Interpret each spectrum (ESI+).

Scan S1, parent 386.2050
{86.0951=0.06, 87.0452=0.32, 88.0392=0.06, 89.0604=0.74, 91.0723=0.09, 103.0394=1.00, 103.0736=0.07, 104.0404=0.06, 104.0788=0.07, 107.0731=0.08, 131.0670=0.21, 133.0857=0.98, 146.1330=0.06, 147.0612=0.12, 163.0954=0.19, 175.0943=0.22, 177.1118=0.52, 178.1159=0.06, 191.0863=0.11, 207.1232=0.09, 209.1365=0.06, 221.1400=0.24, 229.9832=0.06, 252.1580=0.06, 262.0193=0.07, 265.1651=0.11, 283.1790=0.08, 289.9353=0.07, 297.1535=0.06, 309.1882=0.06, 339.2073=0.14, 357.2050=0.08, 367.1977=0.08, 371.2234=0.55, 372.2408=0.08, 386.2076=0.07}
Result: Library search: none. No formula scored well. Low-mass fragments fit 103.0394 C4H7O3+, 89.0604 C4H9O2+, 88.0392 C3H6NO2+. RT = 2.6 min

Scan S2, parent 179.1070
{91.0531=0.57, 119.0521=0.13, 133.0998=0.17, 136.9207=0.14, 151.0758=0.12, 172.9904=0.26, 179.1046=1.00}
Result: Ion C11H15O2+, likely [M+H]+ of C11H14O2; structure open. RT = 4.7 min

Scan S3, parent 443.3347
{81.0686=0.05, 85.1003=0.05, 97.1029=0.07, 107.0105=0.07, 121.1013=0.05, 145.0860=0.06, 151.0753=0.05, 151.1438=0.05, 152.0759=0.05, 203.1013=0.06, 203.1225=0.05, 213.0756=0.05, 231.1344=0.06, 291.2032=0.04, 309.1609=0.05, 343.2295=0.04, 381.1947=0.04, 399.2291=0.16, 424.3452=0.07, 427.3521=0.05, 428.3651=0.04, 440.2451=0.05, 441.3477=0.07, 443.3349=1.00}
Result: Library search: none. No formula scored well. Low-mass fragments fit 145.0860 C7H13O3+, 121.1013 C9H13+, 85.1003 C6H13+. RT = 9.3 min

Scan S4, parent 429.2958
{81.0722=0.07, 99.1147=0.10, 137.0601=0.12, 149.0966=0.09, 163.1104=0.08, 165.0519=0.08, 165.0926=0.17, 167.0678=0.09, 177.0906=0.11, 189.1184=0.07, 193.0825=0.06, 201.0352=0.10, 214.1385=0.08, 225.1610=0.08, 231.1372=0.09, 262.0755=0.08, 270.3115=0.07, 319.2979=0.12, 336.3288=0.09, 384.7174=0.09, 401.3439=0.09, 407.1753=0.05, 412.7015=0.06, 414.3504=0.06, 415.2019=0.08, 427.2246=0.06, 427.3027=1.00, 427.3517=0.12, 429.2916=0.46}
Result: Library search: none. No formula scored well. Low-mass fragments fit 149.0966 C10H13O+, 137.0601 C8H9O2+. RT = 9.6 min

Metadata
Organism: Homo sapiens
MS platform: maXis impact HD
Method: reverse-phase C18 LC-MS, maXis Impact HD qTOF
Material: stool (fecal swab)
Extract: 90% ethanol-water
Dataset: American Gut Phase 1 - Metabolomics
